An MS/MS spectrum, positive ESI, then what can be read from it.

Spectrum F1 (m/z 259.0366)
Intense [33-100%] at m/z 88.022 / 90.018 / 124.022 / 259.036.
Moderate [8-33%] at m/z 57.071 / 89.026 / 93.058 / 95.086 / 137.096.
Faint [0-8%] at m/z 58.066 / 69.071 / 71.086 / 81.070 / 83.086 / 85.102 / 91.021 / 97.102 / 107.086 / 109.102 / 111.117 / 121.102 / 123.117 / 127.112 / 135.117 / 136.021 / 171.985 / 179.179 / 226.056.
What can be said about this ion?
Low-mass fragments fit 107.086 C8H11+, 95.086 C7H11+, 83.086 C6H11+, 81.070 C6H9+, 69.071 C5H9+, 58.066 C3H8N+, 57.071 C4H9+. RT 22.4 min.

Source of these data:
Source given for the study: environmental samples
Method: amino acid targeted analysis
Material: fracking fluid
Study: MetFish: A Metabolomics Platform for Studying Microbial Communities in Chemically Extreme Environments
